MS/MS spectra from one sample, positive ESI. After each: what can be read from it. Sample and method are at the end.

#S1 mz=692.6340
{59.0501, 82} C3H7O+
{73.0293, 100} C3H5O2+
{87.0450, 42} C4H7O2+
{102.8520, 27}
{109.0493, 31}
{115.0760, 29} C6H11O2+
{117.0914, 66} C6H13O2+
{133.0860, 81}
{163.8582, 33}
{177.1122, 58}
{268.7231, 28}
{362.4424, 29}
{607.1791, 30}
Assignment: Likely the lipid CE 20:3 (C47H78O2, [M+NH4]+). A better scan would help confirm this. Estimated probability 0.71. Eluted at 106 s. Collision energy 20.

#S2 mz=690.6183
{57.0344, 19} C3H5O+
{59.0500, 100} C3H7O+
{87.0449, 11} C4H7O2+
{89.0604, 23}
{90.0640, 8}
{101.0967, 10} C6H13O+
{108.0860, 7}
{115.0754, 15} C6H11O2+
{117.0912, 68} C6H13O2+
{133.0861, 29}
{134.0894, 8}
{157.1225, 12}
{171.1375, 14} C10H19O2+
{175.1326, 42}
{177.1126, 7}
{204.1523, 7}
{224.8239, 9}
{233.1751, 36}
{259.1685, 23} C17H23O2+
{599.3525, 8}
Assignment: Best ion formula, uncertain: C47H80NO2+. A better scan would help confirm this. Estimated probability 0.73. Eluted at 114 s. Collision energy 20.

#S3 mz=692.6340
{59.0500, 58} C3H7O+
{73.0292, 100} C3H5O2+
{80.0068, 29}
{89.0605, 63}
{133.0862, 69}
{144.0437, 37}
{321.2417, 30}
{417.4741, 36}
Assignment: Best ion formula, uncertain: C47H82NO2+. Estimated probability 0.64. Eluted at 108 s. Collision energy 20.

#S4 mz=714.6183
{54.0392, 31}
{57.0343, 33} C3H5O+
{59.0500, 100} C3H7O+
{89.0604, 64}
{117.0912, 77} C6H13O2+
{133.0864, 44}
{201.1317, 34}
{434.6712, 40}
Assignment: Best ion formula, uncertain: C47H81NNaO2+. This ion alone may not settle the call. Estimated probability 0.59. Eluted at 111 s. Collision energy 20.

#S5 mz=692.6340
{52.9226, 25}
{59.0501, 99} C3H7O+
{73.0292, 100} C3H5O2+
{87.0447, 36} C4H7O2+
{89.0601, 58}
{117.0914, 75} C6H13O2+
{133.0860, 83}
{176.7902, 27}
{197.1878, 28}
{525.1229, 32}
Assignment: Best ion formula, uncertain: C47H82NO2+. Estimated probability 0.56. Eluted at 112 s. Collision energy 20.
Structure candidates for C47H78O2 [M+NH4]+, most likely first: CCCCCC=CCC=CCC=CCCCCC(=O)OC1CCC2(C)C(=CCC3C2CCC2(C)C(C(C)CCC(CC)C(C)C)CCC32)C1 (6%) | CCCCCC=CCC=CCC=CCC=CCCCC(=O)OC1CCC2(C)C(CCC3C2CCC2(C)C(C(C)CCCC(C)C)CCC32)C1 (5%) | none of these (89%)

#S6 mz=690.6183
{57.0344, 22} C3H5O+
{59.0500, 100} C3H7O+
{87.0445, 15} C4H7O2+
{89.0603, 22}
{99.0808, 9} C6H11O+
{101.0965, 11} C6H13O+
{115.0757, 22} C6H11O2+
{117.0914, 54} C6H13O2+
{118.0936, 6}
{133.0857, 37}
{157.1225, 12}
{171.1380, 11} C10H19O2+
{175.1326, 29}
{177.1125, 10}
{233.1744, 27}
{255.2313, 13} C16H31O2+
{259.1702, 13} C17H23O2+
{260.7456, 9}
{562.8078, 8}
Assignment: Best ion formula, uncertain: C47H80NO2+. A better scan would help confirm this. Estimated probability 0.73. Eluted at 110 s. Collision energy 20.
Structure candidates for C47H76O2 [M+NH4]+, most likely first: CCC=CCC=CCC=CCC=CCCCCCC(=O)OC1CCC2(C)C(=CCC3C2CCC2(C)C(C(C)CCC(C)C(C)C)CCC32)C1 (23%) | SE 29:1/18:4, CCC=CCC=CCC=CCC=CCCCCC(=O)OC1CCC2(C)C(=CCC3C2CCC2(C)C(C(C)CCC(CC)C(C)C)CCC32)C1 (8%) | none of these (69%)

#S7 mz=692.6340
{59.0501, 94} C3H7O+
{73.0292, 100} C3H5O2+
{89.0604, 87}
{98.8761, 30}
{117.0913, 78} C6H13O2+
{131.0707, 32}
{133.0859, 43}
{175.1336, 40}
{177.1127, 40}
{275.1153, 41}
{277.2156, 41} C18H29O2+
{411.2054, 36}
Assignment: C47H82NO2+; most likely C47H78O2 as [M+NH4]+. No structure assigned. Estimated probability 0.70. Eluted at 114 s. Collision energy 20.

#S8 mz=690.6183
{57.0344, 9} C3H5O+
{57.9969, 8}
{59.0500, 100} C3H7O+
{73.0297, 13} C3H5O2+
{87.0447, 27} C4H7O2+
{89.0603, 29}
{99.0810, 17} C6H11O+
{101.0968, 17} C6H13O+
{115.0758, 24} C6H11O2+
{117.0912, 69} C6H13O2+
{133.0861, 38}
{171.1379, 22} C10H19O2+
{175.1331, 42}
{220.2623, 11}
{233.1749, 22}
{255.2325, 53} C16H31O2+
{256.2348, 20}
{259.1701, 30} C17H23O2+
{296.3596, 12}
{543.3027, 11}
Assignment: Best ion formula, uncertain: C47H80NO2+. A better scan would help confirm this. Estimated probability 0.73. Eluted at 105 s. Collision energy 20.
Structure candidates for C47H76O2 [M+NH4]+, most likely first: CCC=CCC=CCC=CCC=CCCCCCC(=O)OC1CCC2(C)C(=CCC3C2CCC2(C)C(C(C)CCC(C)C(C)C)CCC32)C1 (23%) | SE 29:1/18:4, CCC=CCC=CCC=CCC=CCCCCC(=O)OC1CCC2(C)C(=CCC3C2CCC2(C)C(C(C)CCC(CC)C(C)C)CCC32)C1 (8%) | none of these (69%)

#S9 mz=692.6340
{55.9355, 21}
{59.0501, 100} C3H7O+
{73.0292, 59} C3H5O2+
{89.0603, 29}
{117.0915, 40} C6H13O2+
{133.0861, 42}
{160.9581, 23}
{175.1330, 31}
{177.1117, 42}
Assignment: Best ion formula, uncertain: C47H82NO2+. Estimated probability 0.56. Eluted at 110 s. Collision energy 20.
Structure candidates for C47H78O2 [M+NH4]+, most likely first: CCCCCC=CCC=CCC=CCCCCC(=O)OC1CCC2(C)C(=CCC3C2CCC2(C)C(C(C)CCC(CC)C(C)C)CCC32)C1 (6%) | CCCCCC=CCC=CCC=CCC=CCCCC(=O)OC1CCC2(C)C(CCC3C2CCC2(C)C(C(C)CCCC(C)C)CCC32)C1 (5%) | none of these (89%)

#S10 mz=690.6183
{57.0345, 18} C3H5O+
{57.9743, 7}
{59.0500, 100} C3H7O+
{73.0292, 10} C3H5O2+
{87.0447, 17} C4H7O2+
{89.0603, 28}
{98.0890, 7}
{115.0754, 16} C6H11O2+
{117.0912, 61} C6H13O2+
{123.9866, 8}
{129.0685, 8} C10H9+
{133.0860, 35}
{135.0088, 7}
{157.1222, 8}
{159.1378, 8} C9H19O2+
{166.1278, 12}
{168.1072, 9}
{171.1381, 13} C10H19O2+
{175.1330, 38}
{177.1123, 15}
{193.7951, 7}
{233.1752, 31}
{255.2324, 19} C16H31O2+
{259.1680, 17} C17H23O2+
Assignment: Best ion formula, uncertain: C47H80NO2+. A better scan would help confirm this. Estimated probability 0.73. Eluted at 108 s. Collision energy 20.

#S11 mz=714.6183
{59.0500, 100} C3H7O+
{75.0292, 28}
{89.0600, 35}
{99.0804, 35} C6H11O+
{101.0600, 47} C5H9O2+
{117.0912, 56} C6H13O2+
{227.2017, 28} C14H27O2+
{255.2321, 47} C16H31O2+
Assignment: Best ion formula, uncertain: C47H81NNaO2+. This ion alone may not settle the call. Estimated probability 0.65. Eluted at 104 s. Collision energy 20.

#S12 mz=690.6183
{57.0343, 22} C3H5O+
{59.0500, 100} C3H7O+
{71.9027, 8}
{71.9572, 8}
{73.0294, 13} C3H5O2+
{77.9555, 8}
{87.0451, 20} C4H7O2+
{89.0603, 34}
{99.0815, 11} C6H11O+
{101.0964, 8} C6H13O+
{108.0860, 9}
{115.0756, 27} C6H11O2+
{117.0914, 48} C6H13O2+
{133.0862, 42}
{138.1725, 10}
{170.7921, 8}
{171.1378, 14} C10H19O2+
{175.1324, 41}
{177.1124, 10}
{233.1744, 24}
{243.2504, 8}
{255.2314, 47} C16H31O2+
{256.2352, 17}
{259.1683, 26} C17H23O2+
{337.0906, 10}
{537.0652, 10}
{543.2999, 14}
Assignment: Best ion formula, uncertain: C47H80NO2+. A better scan would help confirm this. Estimated probability 0.73. Eluted at 107 s. Collision energy 20.
Structure candidates for C47H76O2 [M+NH4]+, most likely first: CCC=CCC=CCC=CCC=CCCCCCC(=O)OC1CCC2(C)C(=CCC3C2CCC2(C)C(C(C)CCC(C)C(C)C)CCC32)C1 (23%) | SE 29:1/18:4, CCC=CCC=CCC=CCC=CCCCCC(=O)OC1CCC2(C)C(=CCC3C2CCC2(C)C(C(C)CCC(CC)C(C)C)CCC32)C1 (8%) | none of these (69%)

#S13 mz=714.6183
{59.0500, 100} C3H7O+
{117.0915, 61} C6H13O2+
{133.0859, 30}
{377.9733, 30}
{382.2955, 32}
{451.8774, 30}
Assignment: Best ion formula, uncertain: C47H81NNaO2+. This ion alone may not settle the call. Estimated probability 0.65. Eluted at 113 s. Collision energy 20.

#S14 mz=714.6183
{57.0351, 35} C3H5O+
{59.0500, 100} C3H7O+
{89.0605, 79}
{101.0605, 46} C5H9O2+
{108.8511, 36}
{117.0915, 54} C6H13O2+
{121.8886, 37}
{237.0314, 46}
{257.0493, 50}
{311.0969, 43}
{617.0516, 50}
Assignment: Best ion formula, uncertain: C47H81NNaO2+. This ion alone may not settle the call. Estimated probability 0.55. Eluted at 109 s. Collision energy 20.

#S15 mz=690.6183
{57.0344, 11} C3H5O+
{59.0500, 100} C3H7O+
{87.0447, 14} C4H7O2+
{89.0603, 25}
{90.0632, 11}
{101.0965, 7} C6H13O+
{108.0862, 12}
{115.0756, 25} C6H11O2+
{117.0914, 65} C6H13O2+
{133.0860, 26}
{134.0892, 7}
{136.0009, 6}
{137.1068, 8}
{166.1281, 6}
{171.1377, 10} C10H19O2+
{175.1329, 32}
{176.8387, 6}
{177.1114, 16}
{191.1315, 6}
{233.1744, 20}
{255.2317, 9} C16H31O2+
{259.1691, 9} C17H23O2+
{291.2145, 7}
{346.7007, 8}
{483.3481, 7}
{543.2997, 8}
{589.0773, 7}
Assignment: Best ion formula, uncertain: C47H80NO2+. A better scan would help confirm this. Estimated probability 0.73. Eluted at 112 s. Collision energy 20.
Structure candidates for C47H76O2 [M+NH4]+, most likely first: CCC=CCC=CCC=CCC=CCCCCCC(=O)OC1CCC2(C)C(=CCC3C2CCC2(C)C(C(C)CCC(C)C(C)C)CCC32)C1 (23%) | SE 29:1/18:4, CCC=CCC=CCC=CCC=CCCCCC(=O)OC1CCC2(C)C(=CCC3C2CCC2(C)C(C(C)CCC(CC)C(C)C)CCC32)C1 (8%) | none of these (69%)

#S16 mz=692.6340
{59.0500, 100} C3H7O+
{63.8849, 40}
{73.0291, 81} C3H5O2+
{87.0445, 69} C4H7O2+
{89.0605, 79}
{117.0912, 68} C6H13O2+
{133.0862, 80}
{277.2141, 39} C18H29O2+
{502.0172, 39}
Assignment: Best ion formula, uncertain: C47H82NO2+. Estimated probability 0.56. Eluted at 104 s. Collision energy 20.
Structure candidates for C47H78O2 [M+NH4]+, most likely first: CCCCCC=CCC=CCC=CCCCCC(=O)OC1CCC2(C)C(=CCC3C2CCC2(C)C(C(C)CCC(CC)C(C)C)CCC32)C1 (6%) | CCCCCC=CCC=CCC=CCC=CCCCC(=O)OC1CCC2(C)C(CCC3C2CCC2(C)C(C(C)CCCC(C)C)CCC32)C1 (5%) | none of these (89%)

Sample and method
Source: Homo sapiens
Acquired on: Thermo Q Exactive Plus Orbitrap
Clinical group: obese
Material: adipose tissue
This injection: depot location: Subcutaneous
Project: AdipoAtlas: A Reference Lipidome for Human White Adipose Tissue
